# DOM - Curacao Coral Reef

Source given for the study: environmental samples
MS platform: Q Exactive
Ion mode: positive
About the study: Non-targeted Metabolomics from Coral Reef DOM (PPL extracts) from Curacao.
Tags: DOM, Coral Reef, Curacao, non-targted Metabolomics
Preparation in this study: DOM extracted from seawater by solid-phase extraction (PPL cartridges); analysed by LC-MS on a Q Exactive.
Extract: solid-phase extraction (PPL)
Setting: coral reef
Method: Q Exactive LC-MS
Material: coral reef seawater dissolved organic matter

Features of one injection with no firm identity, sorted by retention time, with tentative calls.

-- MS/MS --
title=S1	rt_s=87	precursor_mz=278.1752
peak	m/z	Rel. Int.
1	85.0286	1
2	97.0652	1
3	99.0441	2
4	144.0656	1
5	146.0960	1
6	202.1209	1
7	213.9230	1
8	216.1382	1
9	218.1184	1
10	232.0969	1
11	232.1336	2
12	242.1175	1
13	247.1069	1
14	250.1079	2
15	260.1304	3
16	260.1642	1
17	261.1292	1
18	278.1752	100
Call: Mass differences fit H2O to 260.1642, C2H6O to 232.1336. Peaks explained: 260.1642 C16H22NO2+, 232.1336 C14H18NO2+, 146.0960 C10H12N+, 99.0441 C5H7O2+. Ion formula probably C16H24NO3+.

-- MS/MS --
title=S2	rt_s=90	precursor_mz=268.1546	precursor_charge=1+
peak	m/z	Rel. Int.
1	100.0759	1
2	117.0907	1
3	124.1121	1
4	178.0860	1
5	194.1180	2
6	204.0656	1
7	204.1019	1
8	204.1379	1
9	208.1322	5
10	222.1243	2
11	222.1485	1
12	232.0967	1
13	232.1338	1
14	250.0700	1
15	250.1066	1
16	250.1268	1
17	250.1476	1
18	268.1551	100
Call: Mass differences fit 2 H2O to 232.1338, CH2O2 to 222.1485, C2H4O2 to 208.1322, CH2O2 + H2O to 204.1379. Assigned ions: 232.1338 C14H18NO2+, 222.1485 C13H20NO2+, 204.1019 C12H14NO2+, 194.1180 C11H16NO2+, 124.1121 C8H14N+, 100.0759 C5H10NO+. The ion is C14H22NO4+.

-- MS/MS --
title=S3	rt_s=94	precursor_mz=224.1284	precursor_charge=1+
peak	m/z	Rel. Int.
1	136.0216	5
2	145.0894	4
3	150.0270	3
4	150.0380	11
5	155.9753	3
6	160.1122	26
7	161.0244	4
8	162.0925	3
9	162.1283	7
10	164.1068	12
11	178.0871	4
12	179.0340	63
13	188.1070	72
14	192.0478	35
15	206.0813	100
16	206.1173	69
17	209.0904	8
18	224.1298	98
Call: Mass differences fit H2O to 206.1173, 2 H2O to 188.1070, C2H4O2 to 164.1068, CH2O2 + H2O to 160.1122. By mass alone: 164.1068 C10H14NO+, 162.1283 C11H16N+, 160.1122 C11H14N+. No formula scored well. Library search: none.

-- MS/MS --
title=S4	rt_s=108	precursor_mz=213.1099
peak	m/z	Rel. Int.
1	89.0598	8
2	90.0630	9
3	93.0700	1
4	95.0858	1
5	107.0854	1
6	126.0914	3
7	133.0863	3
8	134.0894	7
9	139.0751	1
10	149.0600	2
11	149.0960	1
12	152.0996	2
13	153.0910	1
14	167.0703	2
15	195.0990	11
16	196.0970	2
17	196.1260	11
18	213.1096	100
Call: Mass differences fit H2O to 195.0990. By mass alone: 133.0863 C6H13O3+, 89.0598 C4H9O2+. No formula scored well. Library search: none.

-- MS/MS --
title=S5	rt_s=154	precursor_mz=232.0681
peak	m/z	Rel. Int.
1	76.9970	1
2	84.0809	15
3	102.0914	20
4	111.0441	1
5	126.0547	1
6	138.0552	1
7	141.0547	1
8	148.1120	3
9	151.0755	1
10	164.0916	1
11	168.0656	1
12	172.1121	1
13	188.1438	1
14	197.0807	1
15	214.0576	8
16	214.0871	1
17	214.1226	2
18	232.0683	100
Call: Mass differences fit H2O to 214.0576. By mass alone: 111.0441 C6H7O2+, 84.0809 C5H10N+. No formula scored well. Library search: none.

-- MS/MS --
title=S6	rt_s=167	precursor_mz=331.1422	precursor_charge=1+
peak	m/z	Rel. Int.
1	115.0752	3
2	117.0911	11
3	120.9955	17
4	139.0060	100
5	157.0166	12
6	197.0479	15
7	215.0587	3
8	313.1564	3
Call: C12H27O8S+; most likely C12H26O8S as [M+H]+. No structure assigned.
Possible structures for C12H26O8S [M+H]+ (probability): 0.06 CC(O)COC(C)COC(C)COCC(O)CS(=O)(=O)O (in silico) | 0.06 CC(CO)OCC(C)OCC(C)OCC(O)CS(=O)(=O)O (in silico) | 0.88 not listed

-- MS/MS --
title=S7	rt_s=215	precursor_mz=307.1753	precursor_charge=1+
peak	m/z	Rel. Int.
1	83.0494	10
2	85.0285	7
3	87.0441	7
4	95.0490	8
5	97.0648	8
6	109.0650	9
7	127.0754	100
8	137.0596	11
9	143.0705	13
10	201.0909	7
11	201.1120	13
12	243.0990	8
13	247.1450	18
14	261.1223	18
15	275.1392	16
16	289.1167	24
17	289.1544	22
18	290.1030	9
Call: By mass alone: 143.0705 C7H11O3+, 127.0754 C7H11O2+, 97.0648 C6H9O+, 95.0490 C6H7O+, 87.0441 C4H7O2+, 85.0285 C4H5O2+, 83.0494 C5H7O+. Candidate ion formulas, none certain: C14H27O7+ 0.11. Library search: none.

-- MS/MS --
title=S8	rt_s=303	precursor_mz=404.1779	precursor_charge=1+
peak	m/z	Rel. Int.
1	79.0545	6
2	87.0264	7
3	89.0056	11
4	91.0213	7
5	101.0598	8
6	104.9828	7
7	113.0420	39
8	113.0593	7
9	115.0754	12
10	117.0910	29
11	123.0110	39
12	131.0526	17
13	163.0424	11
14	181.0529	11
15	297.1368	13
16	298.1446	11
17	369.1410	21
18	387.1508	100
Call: Mass differences fit NH3 to 387.1508, H2O + NH3 to 369.1410. By mass alone: 117.0910 C6H13O2+, 115.0754 C6H11O2+, 101.0598 C5H9O2+, 79.0545 C6H7+. No formula scored well. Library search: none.

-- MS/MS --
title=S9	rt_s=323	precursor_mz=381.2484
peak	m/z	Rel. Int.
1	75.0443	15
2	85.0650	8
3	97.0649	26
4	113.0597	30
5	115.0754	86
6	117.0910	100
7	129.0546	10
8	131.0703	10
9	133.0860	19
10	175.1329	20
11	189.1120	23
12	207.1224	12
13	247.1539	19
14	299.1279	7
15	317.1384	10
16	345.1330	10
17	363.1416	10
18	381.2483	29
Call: Main product ions: 117.0910 C6H13O2+, 115.0754 C6H11O2+. C18H37O8+; most likely C18H36O8 as [M+H]+. No structure assigned.

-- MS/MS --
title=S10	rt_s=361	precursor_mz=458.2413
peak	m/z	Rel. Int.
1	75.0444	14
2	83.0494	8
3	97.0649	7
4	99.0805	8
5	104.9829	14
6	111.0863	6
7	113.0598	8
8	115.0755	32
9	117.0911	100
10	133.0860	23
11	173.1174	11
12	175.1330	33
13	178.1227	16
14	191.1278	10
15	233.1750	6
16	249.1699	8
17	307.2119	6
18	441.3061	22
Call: By mass alone: 173.1174 C9H17O3+, 133.0860 C6H13O3+, 117.0911 C6H13O2+, 115.0755 C6H11O2+, 113.0598 C6H9O2+, 99.0805 C6H11O+, 83.0494 C5H7O+, 75.0444 C3H7O2+. No formula scored well. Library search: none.

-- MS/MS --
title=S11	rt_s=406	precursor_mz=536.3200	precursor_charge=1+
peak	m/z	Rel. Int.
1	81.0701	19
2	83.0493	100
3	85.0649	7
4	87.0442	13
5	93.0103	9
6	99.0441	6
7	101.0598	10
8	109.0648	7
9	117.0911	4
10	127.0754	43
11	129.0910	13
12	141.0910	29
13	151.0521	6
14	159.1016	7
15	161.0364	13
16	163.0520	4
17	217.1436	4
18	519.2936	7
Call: By mass alone: 141.0910 C8H13O2+, 129.0910 C7H13O2+, 127.0754 C7H11O2+, 109.0648 C7H9O+, 101.0598 C5H9O2+, 87.0442 C4H7O2+, 83.0493 C5H7O+, 81.0701 C6H9+. Candidate ion formulas, none certain: C27H47NNaO8+ 0.38. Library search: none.

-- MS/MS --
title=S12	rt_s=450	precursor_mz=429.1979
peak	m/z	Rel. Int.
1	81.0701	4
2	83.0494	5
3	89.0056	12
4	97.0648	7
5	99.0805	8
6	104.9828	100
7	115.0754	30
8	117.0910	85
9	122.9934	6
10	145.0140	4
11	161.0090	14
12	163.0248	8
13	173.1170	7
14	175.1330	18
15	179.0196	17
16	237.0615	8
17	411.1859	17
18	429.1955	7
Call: Mass differences fit H2O to 411.1859. Ion formula probably C18H37O7S2+. This ion alone may not settle the call.

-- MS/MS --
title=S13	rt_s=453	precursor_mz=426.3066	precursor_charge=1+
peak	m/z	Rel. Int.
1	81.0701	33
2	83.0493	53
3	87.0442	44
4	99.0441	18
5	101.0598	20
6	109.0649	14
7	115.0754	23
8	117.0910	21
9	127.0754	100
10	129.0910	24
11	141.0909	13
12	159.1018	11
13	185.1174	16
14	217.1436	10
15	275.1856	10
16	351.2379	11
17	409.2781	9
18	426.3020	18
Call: Main product ions: 129.0910 C7H13O2+, 127.0754 C7H11O2+, 115.0754 C6H11O2+, 87.0442 C4H7O2+, 83.0493 C5H7O+, 81.0701 C6H9+. Ion formula probably C20H44NO8+.

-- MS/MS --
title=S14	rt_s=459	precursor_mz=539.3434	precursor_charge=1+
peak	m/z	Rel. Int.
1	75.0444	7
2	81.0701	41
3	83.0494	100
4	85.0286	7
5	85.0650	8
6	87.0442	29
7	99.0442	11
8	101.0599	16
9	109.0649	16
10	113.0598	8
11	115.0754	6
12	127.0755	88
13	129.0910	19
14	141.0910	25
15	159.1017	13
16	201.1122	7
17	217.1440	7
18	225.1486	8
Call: Ion formula probably C26H51O11+.

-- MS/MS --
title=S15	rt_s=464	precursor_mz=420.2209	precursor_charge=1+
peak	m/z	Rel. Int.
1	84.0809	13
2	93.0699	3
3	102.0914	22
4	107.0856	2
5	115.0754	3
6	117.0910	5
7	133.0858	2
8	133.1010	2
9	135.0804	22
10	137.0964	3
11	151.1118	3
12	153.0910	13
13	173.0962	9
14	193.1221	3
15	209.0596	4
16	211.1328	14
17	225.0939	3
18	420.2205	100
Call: Assigned ions: 211.1328 C12H19O3+, 135.0804 C9H11O+, 102.0914 C5H12NO+. Ion formula probably C23H34NO4S+.
